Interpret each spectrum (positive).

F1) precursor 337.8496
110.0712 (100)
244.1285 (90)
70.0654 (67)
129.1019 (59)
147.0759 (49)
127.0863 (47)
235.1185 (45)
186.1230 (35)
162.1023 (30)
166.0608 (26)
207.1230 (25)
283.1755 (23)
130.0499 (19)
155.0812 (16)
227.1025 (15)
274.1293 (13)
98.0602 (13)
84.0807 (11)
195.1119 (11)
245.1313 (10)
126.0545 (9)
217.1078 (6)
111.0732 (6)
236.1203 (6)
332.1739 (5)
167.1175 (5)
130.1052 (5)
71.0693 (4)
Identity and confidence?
Fragments with one fitting formula: 84.0807 C5H10N+, 70.0654 C4H8N+. Possible markers: 70.0654 (proline immonium). Elutes at 2.3 min.

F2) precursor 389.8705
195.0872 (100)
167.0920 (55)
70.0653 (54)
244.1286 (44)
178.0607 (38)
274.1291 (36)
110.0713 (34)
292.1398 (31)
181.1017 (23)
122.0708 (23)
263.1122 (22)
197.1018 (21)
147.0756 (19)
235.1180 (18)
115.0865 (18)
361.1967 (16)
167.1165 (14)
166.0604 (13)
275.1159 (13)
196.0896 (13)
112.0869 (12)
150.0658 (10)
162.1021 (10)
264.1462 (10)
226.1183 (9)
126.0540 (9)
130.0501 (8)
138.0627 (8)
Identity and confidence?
Fragments with one fitting formula: 147.0756 C5H11N2O3+, 115.0865 C5H11N2O+, 70.0653 C4H8N+. Possible markers: 70.0653 (proline immonium). Elutes at 2.4 min.

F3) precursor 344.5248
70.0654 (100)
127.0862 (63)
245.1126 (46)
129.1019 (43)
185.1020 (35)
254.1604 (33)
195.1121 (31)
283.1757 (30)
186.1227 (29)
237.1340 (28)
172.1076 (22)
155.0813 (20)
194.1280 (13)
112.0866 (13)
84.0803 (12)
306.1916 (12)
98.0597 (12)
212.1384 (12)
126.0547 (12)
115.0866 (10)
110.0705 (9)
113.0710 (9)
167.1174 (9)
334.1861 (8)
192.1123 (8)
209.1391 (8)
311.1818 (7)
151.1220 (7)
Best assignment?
Fragments with one fitting formula: 115.0866 C5H11N2O+, 84.0803 C5H10N+, 70.0654 C4H8N+. Possible markers: 70.0654 (proline immonium). Elutes at 2.4 min.

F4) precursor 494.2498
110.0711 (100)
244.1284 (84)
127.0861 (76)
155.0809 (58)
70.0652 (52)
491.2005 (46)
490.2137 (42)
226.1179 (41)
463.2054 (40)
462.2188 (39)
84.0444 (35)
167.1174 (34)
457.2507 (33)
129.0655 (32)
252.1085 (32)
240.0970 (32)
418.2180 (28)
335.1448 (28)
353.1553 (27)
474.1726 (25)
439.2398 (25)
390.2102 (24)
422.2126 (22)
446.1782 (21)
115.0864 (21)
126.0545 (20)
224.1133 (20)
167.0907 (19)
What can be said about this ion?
Losses from the precursor: CH5N to 463.2054. Fragments with one fitting formula: 115.0864 C5H11N2O+, 70.0652 C4H8N+. Possible markers: 70.0652 (proline immonium). Elutes at 2.4 min.

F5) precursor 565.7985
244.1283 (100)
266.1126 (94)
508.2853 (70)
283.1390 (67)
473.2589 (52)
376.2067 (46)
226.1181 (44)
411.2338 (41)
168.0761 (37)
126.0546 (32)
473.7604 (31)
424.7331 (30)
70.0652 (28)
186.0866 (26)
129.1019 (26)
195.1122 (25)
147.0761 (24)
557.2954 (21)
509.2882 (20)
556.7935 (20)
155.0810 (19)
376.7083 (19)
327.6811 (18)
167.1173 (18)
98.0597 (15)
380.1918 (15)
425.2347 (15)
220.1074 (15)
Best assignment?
Fragments with one fitting formula: 70.0652 C4H8N+. Possible markers: 70.0652 (proline immonium). Elutes at 2.5 min.

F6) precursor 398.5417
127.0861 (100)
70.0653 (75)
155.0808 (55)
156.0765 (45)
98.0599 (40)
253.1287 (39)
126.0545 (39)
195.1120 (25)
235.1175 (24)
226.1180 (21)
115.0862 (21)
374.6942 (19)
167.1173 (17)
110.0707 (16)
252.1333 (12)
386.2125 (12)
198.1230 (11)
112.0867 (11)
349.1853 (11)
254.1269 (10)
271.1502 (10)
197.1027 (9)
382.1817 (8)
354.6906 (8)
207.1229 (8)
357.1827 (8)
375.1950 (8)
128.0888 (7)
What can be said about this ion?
Fragments with one fitting formula: 115.0862 C5H11N2O+, 70.0653 C4H8N+. Possible markers: 70.0653 (proline immonium). Elutes at 2.5 min.

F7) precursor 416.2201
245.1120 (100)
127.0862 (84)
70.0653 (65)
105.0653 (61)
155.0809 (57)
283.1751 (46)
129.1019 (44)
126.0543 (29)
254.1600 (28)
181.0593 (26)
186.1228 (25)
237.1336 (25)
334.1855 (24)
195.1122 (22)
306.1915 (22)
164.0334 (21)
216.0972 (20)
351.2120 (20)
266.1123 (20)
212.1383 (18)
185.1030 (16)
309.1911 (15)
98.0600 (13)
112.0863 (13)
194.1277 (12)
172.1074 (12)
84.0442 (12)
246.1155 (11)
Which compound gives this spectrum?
Fragments with one fitting formula: 70.0653 C4H8N+. Possible markers: 70.0653 (proline immonium). Elutes at 2.5 min.

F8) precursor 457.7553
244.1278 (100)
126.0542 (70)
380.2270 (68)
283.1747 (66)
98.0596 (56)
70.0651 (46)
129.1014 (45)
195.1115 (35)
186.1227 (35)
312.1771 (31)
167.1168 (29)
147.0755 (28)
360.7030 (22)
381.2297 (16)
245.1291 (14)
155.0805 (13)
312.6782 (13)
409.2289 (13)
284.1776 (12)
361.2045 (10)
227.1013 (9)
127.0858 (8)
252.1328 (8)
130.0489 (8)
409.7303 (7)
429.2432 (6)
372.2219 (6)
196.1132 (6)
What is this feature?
Fragments with one fitting formula: 147.0755 C5H11N2O3+, 70.0651 C4H8N+. Possible markers: 70.0651 (proline immonium). Elutes at 2.5 min.

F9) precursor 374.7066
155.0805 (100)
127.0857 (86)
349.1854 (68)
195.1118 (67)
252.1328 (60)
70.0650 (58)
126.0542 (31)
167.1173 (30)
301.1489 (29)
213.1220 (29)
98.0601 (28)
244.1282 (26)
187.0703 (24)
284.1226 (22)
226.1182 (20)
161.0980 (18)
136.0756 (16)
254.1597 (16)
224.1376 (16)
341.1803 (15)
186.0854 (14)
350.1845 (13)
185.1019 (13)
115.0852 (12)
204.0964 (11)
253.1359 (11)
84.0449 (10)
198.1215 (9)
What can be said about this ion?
Fragments with one fitting formula: 115.0852 C5H11N2O+, 70.0650 C4H8N+. Possible markers: 70.0650 (proline immonium). Elutes at 2.6 min.

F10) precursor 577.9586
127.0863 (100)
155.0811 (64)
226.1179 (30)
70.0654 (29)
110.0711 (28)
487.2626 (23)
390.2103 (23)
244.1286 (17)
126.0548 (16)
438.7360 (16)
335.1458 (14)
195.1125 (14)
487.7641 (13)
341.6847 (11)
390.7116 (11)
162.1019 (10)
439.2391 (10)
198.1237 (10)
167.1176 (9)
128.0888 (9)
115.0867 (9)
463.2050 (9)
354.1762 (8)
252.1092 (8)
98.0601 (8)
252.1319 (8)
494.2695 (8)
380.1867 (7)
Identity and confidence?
Fragments with one fitting formula: 115.0867 C5H11N2O+, 70.0654 C4H8N+. Possible markers: 70.0654 (proline immonium). Elutes at 2.6 min.

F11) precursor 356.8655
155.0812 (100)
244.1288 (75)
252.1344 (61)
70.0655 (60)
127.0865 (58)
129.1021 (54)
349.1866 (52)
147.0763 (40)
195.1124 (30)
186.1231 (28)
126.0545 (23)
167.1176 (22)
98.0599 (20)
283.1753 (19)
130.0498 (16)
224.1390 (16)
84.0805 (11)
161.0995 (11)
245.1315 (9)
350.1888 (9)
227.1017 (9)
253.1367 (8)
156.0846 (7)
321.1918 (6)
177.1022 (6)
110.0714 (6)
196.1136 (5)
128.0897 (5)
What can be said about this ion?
Fragments with one fitting formula: 84.0805 C5H10N+, 70.0655 C4H8N+. Possible markers: 70.0655 (proline immonium). Elutes at 2.6 min.

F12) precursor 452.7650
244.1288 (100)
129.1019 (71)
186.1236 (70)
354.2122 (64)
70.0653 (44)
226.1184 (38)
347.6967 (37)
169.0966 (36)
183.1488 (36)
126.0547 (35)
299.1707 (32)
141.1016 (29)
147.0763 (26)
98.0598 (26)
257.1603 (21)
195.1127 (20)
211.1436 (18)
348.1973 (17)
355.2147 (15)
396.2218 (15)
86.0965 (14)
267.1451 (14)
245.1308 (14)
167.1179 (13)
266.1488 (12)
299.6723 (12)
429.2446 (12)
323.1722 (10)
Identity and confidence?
Fragments with one fitting formula: 86.0965 C5H12N+, 70.0653 C4H8N+. Possible markers: 70.0653 (proline immonium). Elutes at 2.7 min.

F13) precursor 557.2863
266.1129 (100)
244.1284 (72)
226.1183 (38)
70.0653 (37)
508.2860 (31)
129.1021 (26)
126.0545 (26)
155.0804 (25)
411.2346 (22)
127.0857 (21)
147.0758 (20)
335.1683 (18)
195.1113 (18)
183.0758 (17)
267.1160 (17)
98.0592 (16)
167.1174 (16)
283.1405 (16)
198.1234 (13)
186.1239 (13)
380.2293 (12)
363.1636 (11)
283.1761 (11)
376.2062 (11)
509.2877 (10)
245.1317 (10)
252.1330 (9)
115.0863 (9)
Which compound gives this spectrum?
Fragments with one fitting formula: 115.0863 C5H11N2O+, 70.0653 C4H8N+. Possible markers: 70.0653 (proline immonium). Elutes at 2.8 min.

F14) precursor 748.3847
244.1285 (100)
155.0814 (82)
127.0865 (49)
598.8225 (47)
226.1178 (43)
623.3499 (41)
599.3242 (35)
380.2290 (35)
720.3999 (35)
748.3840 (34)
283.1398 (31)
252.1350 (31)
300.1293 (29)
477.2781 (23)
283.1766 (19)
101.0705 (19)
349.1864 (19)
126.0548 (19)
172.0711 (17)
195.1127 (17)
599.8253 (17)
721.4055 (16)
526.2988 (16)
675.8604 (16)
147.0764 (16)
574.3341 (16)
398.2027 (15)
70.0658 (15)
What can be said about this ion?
Fragments with one fitting formula: 101.0705 C4H9N2O+, 70.0658 C4H8N+. Possible markers: 70.0658 (proline immonium). Elutes at 2.8 min.

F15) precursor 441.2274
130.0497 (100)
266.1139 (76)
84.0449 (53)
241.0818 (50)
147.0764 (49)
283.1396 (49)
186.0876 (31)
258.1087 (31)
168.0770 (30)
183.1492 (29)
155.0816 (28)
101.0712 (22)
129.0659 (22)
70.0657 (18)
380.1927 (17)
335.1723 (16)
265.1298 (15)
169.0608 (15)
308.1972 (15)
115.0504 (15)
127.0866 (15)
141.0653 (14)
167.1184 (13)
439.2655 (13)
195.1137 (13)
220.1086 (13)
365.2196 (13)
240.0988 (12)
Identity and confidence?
Fragments with one fitting formula: 101.0712 C4H9N2O+, 70.0657 C4H8N+. Possible markers: 70.0657 (proline immonium). Elutes at 2.9 min.

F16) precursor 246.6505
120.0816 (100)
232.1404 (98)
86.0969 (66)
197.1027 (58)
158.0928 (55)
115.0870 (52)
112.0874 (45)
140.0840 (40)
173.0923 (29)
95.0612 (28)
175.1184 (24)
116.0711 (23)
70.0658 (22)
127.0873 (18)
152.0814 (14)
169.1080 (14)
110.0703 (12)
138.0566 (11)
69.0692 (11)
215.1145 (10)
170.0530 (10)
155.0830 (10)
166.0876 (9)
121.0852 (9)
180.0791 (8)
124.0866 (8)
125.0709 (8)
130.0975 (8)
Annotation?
No annotation. Elutes at 2.9 min.

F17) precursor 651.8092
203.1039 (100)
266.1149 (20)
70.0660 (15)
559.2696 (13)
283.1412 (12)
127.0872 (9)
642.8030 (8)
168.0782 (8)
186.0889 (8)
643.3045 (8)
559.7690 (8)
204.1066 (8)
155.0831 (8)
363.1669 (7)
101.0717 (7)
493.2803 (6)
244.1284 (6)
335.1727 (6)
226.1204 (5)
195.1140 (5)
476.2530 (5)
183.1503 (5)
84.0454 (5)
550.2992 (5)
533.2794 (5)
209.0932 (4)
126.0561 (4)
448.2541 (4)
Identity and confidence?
Fragments with one fitting formula: 101.0717 C4H9N2O+, 70.0660 C4H8N+. Elutes at 2.9 min.

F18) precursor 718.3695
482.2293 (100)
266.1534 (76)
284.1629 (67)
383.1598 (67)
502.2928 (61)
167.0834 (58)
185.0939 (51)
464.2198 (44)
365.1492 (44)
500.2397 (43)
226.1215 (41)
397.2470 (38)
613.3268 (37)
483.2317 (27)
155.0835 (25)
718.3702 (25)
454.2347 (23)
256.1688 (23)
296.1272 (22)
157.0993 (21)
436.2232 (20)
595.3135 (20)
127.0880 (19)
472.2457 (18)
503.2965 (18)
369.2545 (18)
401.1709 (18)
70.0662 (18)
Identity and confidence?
Best ion formula, uncertain: C30H52N7O13+. This scan alone may not settle the call. Elutes at 3.0 min.
Fragment ions: m/z 70.0662 C4H8N+; m/z 127.0880 C6H11N2O+; m/z 155.0835 C7H11N2O2+; m/z 157.0993 C7H13N2O2+; m/z 167.0834 C8H11N2O2+; m/z 185.0939 C8H13N2O3+; m/z 718.3702 C30H52N7O13+ precursor

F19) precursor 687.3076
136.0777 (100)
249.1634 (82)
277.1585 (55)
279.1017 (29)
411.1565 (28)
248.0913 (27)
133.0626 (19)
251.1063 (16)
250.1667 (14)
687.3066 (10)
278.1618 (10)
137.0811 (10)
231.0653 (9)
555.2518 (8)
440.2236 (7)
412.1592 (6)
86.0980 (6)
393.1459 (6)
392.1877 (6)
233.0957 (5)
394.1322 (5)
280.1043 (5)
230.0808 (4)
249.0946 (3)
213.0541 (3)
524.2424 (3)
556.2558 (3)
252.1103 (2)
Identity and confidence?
Ion C32H43N6O11+, likely [M+H]+ of C32H42N6O11; structure open. This scan alone may not settle the call. Elutes at 3.0 min.
Fragment ions: m/z 86.0980 C5H12N+; m/z 133.0626 C4H9N2O3+; m/z 136.0777 C8H10NO+; m/z 687.3066 C32H43N6O11+ precursor
Chance of each structure for C32H42N6O11 [M+H]+: CC(C)CC(NC(=O)C(N)Cc1ccc(O)cc1)C(=O)NC(Cc1ccc(O)cc1)C(=O)NC(CC(=O)O)C(=O)NC(CC(N)=O)C(=O)O, p=30%; CCC(C)C(NC(=O)C(N)Cc1ccc(O)cc1)C(=O)NC(Cc1ccc(O)cc1)C(=O)NC(CC(=O)O)C(=O)NC(CC(N)=O)C(=O)O (in silico), p=3%; other, p=67%

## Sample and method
Source: Homo sapiens
Instrument: maXis
Preparation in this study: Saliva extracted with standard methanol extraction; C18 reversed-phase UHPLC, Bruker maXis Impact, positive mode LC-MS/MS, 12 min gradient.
Material: saliva
Extract: methanol
Time: time point 8
Data set: SEED - Saliva Metabolomics
Repository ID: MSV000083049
